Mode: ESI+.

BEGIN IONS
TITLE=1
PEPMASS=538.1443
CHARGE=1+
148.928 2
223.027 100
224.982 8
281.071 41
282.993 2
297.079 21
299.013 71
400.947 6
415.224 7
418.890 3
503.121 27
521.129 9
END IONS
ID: Reads as siloxane background ion. A better scan would help confirm this. (p = 0.93). Eluted at 365 s.

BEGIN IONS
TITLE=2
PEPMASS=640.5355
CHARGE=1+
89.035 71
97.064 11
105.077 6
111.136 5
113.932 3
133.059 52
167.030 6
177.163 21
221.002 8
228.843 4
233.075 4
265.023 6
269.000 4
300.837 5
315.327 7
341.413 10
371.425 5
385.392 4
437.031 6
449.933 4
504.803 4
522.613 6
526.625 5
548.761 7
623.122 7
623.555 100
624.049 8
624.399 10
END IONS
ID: Best ion formula, uncertain: C34H74NO9+. A better scan would help confirm this. Some main peaks are unassigned, so the spectrum may be mixed. Eluted at 362 s.

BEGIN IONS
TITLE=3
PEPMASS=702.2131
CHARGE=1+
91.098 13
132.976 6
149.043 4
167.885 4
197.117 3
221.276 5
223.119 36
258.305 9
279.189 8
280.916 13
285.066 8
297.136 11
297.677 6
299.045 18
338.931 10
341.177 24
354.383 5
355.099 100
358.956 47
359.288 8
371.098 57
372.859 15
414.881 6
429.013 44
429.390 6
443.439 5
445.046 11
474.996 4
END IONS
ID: Reads as siloxane background ion. A better scan would help confirm this. (p = 0.93). Eluted at 361 s.

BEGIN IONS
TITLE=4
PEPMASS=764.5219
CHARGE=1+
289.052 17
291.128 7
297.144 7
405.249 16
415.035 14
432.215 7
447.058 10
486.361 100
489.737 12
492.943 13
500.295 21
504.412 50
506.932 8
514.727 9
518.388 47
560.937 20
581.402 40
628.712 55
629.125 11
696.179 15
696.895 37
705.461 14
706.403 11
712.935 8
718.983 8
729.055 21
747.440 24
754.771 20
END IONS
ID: The ion is C43H75NO8P+. A better scan would help confirm this. Eluted at 361 s.

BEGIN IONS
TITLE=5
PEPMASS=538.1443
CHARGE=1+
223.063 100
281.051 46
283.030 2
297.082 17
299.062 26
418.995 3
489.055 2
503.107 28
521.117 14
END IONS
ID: Losses from the precursor: NH3 to 521.117, H2O + NH3 to 503.107. No formula scored well. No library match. Eluted at 365 s.

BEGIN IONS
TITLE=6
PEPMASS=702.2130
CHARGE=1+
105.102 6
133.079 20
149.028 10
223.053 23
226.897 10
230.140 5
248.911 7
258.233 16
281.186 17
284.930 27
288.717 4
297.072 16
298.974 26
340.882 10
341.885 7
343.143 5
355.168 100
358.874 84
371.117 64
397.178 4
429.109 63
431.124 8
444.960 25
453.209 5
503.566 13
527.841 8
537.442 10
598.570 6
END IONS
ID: Reads as siloxane background ion. A better scan would help confirm this. (p = 0.93). Eluted at 365 s.

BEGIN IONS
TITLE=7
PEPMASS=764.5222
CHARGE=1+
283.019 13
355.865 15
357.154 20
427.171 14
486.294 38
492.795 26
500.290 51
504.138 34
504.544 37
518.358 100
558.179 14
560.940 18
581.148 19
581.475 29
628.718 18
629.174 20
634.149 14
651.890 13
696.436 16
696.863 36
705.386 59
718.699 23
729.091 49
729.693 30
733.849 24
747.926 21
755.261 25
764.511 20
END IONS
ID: Best ion formula, uncertain: C43H75NO8P+. Some main peaks are unassigned, so the spectrum may be mixed. Eluted at 366 s.

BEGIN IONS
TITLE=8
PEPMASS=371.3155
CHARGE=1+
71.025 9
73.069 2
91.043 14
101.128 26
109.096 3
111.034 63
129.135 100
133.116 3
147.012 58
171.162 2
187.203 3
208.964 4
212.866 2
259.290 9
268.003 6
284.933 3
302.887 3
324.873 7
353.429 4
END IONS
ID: The ion is C22H43O4+. A better scan would help confirm this. Some main peaks are unassigned, so the spectrum may be mixed. Eluted at 361 s.

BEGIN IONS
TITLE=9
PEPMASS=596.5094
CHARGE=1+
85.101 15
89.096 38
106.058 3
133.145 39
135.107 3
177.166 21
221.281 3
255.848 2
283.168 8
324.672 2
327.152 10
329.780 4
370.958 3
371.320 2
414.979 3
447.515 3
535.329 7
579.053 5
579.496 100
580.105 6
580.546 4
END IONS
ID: Best ion formula, uncertain: C32H70NO8+. A better scan would help confirm this. Some main peaks are unassigned, so the spectrum may be mixed. Eluted at 366 s.

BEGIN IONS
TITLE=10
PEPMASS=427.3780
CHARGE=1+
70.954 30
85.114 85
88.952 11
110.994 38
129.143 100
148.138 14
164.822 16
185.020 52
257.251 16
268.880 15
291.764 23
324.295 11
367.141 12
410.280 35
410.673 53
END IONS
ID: The ion is C26H51O4+. A better scan would help confirm this. Eluted at 367 s.

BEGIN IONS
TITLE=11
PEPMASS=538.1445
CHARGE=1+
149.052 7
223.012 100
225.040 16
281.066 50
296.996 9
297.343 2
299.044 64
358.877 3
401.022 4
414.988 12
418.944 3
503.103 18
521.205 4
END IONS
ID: Reads as siloxane background ion. A better scan would help confirm this. (p = 0.93). Eluted at 361 s.

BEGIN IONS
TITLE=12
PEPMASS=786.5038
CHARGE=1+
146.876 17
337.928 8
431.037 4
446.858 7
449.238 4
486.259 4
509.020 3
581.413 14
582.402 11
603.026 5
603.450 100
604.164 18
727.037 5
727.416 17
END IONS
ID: Best ion formula, uncertain: C43H74NNaO8P+. Eluted at 367 s.
Peaks: 486.259: C22H42NNaO7P+ | 582.402: C34H58NNaO3P+ | 603.450: C35H65NaO4P+ (C8H9NO4 lost)

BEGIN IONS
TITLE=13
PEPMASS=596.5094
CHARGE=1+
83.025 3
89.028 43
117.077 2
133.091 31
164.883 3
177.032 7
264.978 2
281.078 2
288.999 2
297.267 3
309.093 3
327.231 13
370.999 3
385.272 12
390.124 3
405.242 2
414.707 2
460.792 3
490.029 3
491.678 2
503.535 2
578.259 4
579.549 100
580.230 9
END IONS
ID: Best ion formula, uncertain: C32H70NO8+. A better scan would help confirm this. Some main peaks are unassigned, so the spectrum may be mixed. Eluted at 370 s.

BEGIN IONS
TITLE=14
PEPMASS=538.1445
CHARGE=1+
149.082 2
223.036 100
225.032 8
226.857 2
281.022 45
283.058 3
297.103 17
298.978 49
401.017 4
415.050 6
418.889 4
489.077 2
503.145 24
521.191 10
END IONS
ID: Reads as siloxane background ion. A better scan would help confirm this. (p = 0.93). Eluted at 369 s.

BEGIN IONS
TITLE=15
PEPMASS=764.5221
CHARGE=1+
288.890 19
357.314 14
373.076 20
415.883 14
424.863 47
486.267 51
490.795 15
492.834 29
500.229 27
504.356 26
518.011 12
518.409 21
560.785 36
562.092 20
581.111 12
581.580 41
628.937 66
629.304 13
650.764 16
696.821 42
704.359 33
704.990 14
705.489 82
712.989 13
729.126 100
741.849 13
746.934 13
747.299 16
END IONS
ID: The ion is C43H75NO8P+. A better scan would help confirm this. Some main peaks are unassigned, so the spectrum may be mixed. Eluted at 370 s.

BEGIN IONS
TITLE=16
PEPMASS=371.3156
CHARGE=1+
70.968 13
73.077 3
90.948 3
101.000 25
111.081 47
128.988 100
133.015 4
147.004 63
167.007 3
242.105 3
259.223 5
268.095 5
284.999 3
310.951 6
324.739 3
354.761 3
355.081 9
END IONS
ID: The ion is C22H43O4+. A better scan would help confirm this. Some main peaks are unassigned, so the spectrum may be mixed. Eluted at 366 s.

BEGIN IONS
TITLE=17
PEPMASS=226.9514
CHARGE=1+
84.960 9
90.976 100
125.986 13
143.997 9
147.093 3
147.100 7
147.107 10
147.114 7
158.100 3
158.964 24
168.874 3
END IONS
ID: Reads as inorganic or metal-containing ion. (p = 0.65). Eluted at 368 s.

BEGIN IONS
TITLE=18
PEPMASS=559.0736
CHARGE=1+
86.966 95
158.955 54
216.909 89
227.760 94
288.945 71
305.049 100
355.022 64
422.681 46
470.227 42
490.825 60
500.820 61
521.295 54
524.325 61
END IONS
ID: Reads as inorganic or metal-containing ion. (p = 0.65). Eluted at 368 s.

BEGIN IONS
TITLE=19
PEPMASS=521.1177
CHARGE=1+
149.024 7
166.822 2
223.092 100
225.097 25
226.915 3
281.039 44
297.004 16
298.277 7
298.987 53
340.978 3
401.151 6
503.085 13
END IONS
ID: Reads as siloxane background ion. A better scan would help confirm this. (p = 0.93). Eluted at 366 s.

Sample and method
Organism: Komagataella phaffii
Acquired on: Orbitrap ID-X
Preparation in this study: Reverse phase Acquity HSS T3 column (2.1x150 mm, 1.8 um), ACN/water and IPA/ACN with ammonium formate and formic acid, 23 min gradient; Orbitrap ID-X, positive mode, MSn with ion trap MS3.
Material: yeast cells
Method: reverse phase, positive mode, MSn (MS3) on Orbitrap ID-X
Dataset: Komagataella phaffii lipids RP IDX
Tags: yeast, RP, lipids
